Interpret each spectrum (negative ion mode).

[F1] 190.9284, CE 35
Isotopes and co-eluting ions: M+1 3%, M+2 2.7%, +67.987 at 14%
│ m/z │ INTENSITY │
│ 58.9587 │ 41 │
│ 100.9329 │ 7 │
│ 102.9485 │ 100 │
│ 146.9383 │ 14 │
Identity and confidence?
Likely inorganic or metal-containing ion. tR 2 s.

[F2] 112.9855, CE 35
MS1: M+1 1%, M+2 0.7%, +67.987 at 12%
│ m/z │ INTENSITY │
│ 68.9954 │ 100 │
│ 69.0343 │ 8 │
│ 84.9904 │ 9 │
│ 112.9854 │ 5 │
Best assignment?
Precursor loses CO2 to 68.9954. Main product ions: 84.9904 CF3O-, 68.9954 CF3-. [M-H]- of C2HF3O2, probably Trifluoroacetic acid, O=C(O)C(F)(F)F. Class: Carboxylic acids and derivatives. tR 2 s.
Ranked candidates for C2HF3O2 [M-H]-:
- Trifluoroacetic acid, O=C(O)C(F)(F)F: 81%
- something else: 19%

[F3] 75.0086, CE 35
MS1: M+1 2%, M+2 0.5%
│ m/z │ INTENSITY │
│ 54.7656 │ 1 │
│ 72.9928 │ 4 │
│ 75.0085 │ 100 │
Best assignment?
Ion formula C2H3O3-; adduct and structure open. This scan alone may not settle the call. tR 2 s.

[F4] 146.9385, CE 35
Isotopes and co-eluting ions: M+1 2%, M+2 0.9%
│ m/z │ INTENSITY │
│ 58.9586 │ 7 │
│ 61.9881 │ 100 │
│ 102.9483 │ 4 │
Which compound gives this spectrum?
Likely iron adduct ion: FeC2H3O4-. This scan alone may not settle the call. tR 2 s.

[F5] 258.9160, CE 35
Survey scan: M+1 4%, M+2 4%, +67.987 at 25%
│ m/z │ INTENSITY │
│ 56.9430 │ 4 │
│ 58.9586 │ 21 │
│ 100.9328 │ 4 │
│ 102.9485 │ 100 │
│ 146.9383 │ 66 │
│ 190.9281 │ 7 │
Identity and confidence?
Likely inorganic or metal-containing ion. tR 3 s.

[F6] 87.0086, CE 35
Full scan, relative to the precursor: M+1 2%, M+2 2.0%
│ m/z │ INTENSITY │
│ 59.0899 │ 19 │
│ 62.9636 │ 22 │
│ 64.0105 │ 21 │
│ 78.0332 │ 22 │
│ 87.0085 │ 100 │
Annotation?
Ion formula probably C3H3O3-. Another ion of the same compound would help confirm this. tR 3 s.

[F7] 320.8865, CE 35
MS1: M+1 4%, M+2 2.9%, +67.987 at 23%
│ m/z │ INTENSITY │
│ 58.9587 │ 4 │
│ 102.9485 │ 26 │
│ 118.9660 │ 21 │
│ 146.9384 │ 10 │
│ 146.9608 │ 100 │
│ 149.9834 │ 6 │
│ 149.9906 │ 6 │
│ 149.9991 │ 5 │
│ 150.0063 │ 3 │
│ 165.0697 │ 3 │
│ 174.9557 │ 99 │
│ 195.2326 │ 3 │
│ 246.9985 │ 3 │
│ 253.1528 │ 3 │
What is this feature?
Likely inorganic or metal-containing ion. tR 3 s.

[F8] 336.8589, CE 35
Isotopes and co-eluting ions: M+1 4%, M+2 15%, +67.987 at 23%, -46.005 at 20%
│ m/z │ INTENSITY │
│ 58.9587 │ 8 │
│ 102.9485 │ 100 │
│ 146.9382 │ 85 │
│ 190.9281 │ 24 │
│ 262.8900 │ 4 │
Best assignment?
Likely inorganic or metal-containing ion. tR 3 s.

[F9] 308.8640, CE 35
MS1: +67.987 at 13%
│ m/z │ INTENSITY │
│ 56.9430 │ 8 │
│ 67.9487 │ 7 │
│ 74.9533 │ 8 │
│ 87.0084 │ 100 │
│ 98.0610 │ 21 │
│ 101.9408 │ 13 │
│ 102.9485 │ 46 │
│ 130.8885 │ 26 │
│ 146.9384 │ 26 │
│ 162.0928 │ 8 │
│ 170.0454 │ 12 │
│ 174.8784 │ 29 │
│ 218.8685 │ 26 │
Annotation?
Likely inorganic or metal-containing ion. tR 4 s.

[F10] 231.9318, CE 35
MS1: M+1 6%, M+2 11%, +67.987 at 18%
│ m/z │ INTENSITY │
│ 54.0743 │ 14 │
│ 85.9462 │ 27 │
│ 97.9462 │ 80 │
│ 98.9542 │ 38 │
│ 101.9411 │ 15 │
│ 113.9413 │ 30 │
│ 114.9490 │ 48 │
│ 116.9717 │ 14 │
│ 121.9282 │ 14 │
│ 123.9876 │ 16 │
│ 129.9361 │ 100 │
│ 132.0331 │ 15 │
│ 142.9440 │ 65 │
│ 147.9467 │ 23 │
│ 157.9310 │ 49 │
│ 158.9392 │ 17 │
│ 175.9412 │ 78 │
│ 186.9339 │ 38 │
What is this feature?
Likely inorganic or metal-containing ion. tR 4 s.

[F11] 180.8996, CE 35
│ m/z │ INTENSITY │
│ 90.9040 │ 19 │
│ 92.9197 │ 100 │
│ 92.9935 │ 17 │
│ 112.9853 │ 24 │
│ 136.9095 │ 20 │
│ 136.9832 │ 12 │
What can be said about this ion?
Likely inorganic or metal-containing ion. The spectrum may be mixed. tR 4 s.

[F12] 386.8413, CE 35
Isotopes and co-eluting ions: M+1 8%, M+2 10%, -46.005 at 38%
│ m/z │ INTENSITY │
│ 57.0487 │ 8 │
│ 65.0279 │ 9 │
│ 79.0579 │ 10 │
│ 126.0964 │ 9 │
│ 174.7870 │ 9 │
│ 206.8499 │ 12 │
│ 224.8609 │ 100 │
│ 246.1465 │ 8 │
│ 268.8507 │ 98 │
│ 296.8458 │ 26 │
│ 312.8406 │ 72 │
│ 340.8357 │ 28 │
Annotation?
Likely inorganic or metal-containing ion. tR 4 s.

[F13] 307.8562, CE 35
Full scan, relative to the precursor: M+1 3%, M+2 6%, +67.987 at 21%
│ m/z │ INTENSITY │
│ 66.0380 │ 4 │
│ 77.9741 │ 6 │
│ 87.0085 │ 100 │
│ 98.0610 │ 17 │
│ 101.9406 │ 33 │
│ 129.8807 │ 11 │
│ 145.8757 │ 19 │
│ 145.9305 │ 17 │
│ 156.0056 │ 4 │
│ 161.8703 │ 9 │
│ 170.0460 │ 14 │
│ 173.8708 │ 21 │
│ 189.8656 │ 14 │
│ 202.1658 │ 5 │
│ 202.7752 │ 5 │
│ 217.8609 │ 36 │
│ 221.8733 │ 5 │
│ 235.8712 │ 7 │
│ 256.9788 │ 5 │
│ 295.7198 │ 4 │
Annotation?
Likely inorganic or metal-containing ion. tR 4 s.

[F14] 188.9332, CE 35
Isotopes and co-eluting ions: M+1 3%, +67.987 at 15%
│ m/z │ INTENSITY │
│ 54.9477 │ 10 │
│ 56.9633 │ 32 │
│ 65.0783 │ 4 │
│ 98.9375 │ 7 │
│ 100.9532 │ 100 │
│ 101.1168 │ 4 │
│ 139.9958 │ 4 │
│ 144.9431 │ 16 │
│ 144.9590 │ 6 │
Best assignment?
Likely inorganic or metal-containing ion. tR 4 s.

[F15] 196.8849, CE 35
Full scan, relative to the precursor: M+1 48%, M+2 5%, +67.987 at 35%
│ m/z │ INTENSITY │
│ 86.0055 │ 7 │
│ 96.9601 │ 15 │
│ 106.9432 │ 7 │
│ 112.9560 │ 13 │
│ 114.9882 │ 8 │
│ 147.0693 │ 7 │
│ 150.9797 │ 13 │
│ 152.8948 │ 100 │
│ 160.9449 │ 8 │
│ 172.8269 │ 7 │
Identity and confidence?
Likely inorganic or metal-containing ion. tR 4 s.

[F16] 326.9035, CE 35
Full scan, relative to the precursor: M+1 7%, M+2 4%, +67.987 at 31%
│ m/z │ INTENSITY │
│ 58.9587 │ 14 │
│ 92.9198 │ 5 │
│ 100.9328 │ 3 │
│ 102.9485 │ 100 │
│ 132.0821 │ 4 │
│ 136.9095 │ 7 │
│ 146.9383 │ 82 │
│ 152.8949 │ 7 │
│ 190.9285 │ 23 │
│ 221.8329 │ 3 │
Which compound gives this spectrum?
Likely inorganic or metal-containing ion. tR 4 s.

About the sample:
Sample origin: Homo sapiens
Acquired on: Thermo Fusion Tribrid Orbitrap
This injection: clinical group: ulcerative colitis; material: colon biopsy; treatment: before FMT-AID; chromatography: Reversed phase; ACQUITY UPLC CSH C18 (100 x 1 mm, 1.7 um); sample source: Biopsy
Data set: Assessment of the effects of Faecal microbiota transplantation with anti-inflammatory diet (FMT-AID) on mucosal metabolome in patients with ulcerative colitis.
